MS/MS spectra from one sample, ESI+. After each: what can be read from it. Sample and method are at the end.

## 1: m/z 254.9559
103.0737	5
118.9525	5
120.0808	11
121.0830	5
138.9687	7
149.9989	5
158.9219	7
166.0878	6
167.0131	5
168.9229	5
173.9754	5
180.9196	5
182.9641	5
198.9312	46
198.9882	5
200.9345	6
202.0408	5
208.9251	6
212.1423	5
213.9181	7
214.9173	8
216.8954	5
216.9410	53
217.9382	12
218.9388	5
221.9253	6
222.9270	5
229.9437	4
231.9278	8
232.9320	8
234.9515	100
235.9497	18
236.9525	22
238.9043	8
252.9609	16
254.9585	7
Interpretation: Reads as inorganic or metal-containing ion. Elutes at 1.4 min.

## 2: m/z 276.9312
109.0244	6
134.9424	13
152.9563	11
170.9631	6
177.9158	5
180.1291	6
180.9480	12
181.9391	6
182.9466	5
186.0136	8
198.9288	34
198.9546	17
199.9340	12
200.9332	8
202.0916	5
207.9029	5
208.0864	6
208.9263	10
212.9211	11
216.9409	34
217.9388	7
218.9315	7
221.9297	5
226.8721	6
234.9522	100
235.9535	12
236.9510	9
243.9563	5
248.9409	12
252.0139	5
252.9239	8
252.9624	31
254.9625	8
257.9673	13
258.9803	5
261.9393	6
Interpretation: Reads as inorganic or metal-containing ion. Elutes at 1.7 min.

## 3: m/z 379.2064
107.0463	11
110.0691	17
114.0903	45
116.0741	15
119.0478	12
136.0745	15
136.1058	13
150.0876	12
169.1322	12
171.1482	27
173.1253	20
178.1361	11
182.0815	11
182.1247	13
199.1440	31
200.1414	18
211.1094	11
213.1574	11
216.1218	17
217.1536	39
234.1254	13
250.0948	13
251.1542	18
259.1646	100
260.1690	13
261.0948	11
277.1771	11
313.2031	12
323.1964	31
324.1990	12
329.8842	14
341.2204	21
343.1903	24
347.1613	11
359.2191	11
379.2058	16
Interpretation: Mass differences fit C6H10O5 to 217.1536, C6H12O6 to 199.1440. Formula: undetermined. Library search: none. Elutes at 3.1 min.

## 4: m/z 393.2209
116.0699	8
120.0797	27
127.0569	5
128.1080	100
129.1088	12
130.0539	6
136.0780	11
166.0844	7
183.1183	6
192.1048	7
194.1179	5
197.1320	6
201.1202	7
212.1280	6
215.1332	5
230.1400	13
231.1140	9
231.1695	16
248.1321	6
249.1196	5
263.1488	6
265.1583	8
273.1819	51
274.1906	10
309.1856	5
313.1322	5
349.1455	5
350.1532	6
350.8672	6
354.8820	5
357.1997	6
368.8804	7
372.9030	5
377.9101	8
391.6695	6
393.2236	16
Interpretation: Mass differences fit C6H10O5 to 231.1695. Formula: undetermined. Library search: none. Elutes at 3.4 min.

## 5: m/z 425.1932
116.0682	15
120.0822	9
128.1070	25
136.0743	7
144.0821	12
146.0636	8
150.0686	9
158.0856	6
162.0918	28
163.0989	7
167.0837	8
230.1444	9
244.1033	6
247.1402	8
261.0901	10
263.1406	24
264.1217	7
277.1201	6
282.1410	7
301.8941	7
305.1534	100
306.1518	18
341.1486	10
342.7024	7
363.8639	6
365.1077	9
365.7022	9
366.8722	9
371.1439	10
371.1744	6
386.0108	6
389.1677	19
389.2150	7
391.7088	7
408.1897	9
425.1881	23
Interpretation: Mass differences fit C6H10O5 to 263.1406. Formula: undetermined. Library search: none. Elutes at 3.5 min.

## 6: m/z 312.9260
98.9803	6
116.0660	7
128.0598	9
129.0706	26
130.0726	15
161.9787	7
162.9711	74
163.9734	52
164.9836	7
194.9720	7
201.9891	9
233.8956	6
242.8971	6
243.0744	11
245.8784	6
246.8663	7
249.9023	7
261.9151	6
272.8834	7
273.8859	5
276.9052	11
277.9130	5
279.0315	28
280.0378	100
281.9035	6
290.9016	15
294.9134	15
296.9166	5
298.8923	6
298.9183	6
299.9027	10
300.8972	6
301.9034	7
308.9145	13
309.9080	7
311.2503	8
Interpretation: Mass differences fit 2 H2O to 276.9052. Formula: undetermined. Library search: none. Elutes at 4.6 min.

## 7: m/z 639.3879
179.9156	9
244.1408	5
313.1825	7 <C20H25O3+>
331.1851	100 <C18H28NaO4+>
332.1919	18
333.1954	5
351.1236	5
392.8116	7
392.8527	7
410.8432	5
446.8664	10
446.9018	7
447.8748	16
448.8595	5
448.9768	7
464.8784	23
466.8789	7
494.4313	8
535.3015	7
542.8408	5
567.0699	7
576.7309	6
Interpretation: Ion formula probably C36H56NaO8+. Elutes at 6.4 min.

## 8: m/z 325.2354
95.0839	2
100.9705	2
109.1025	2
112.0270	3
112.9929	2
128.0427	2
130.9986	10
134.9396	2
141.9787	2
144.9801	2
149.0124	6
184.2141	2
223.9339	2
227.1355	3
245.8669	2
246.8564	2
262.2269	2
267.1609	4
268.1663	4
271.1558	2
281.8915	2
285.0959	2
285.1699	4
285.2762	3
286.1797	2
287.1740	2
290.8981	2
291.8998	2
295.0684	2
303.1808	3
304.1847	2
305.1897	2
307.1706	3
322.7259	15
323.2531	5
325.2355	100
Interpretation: Mass differences fit C2H8NO4P to 184.2141. Formula: undetermined. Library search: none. Elutes at 8.0 min.

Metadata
Instrument: maXis
Clinical group: chronic periodontitis
Time: baseline (visit 1)
Method: C18 reversed-phase UPLC, maXis Q-TOF, positive ESI
Title: Periodontitis
Tags: periodontitis
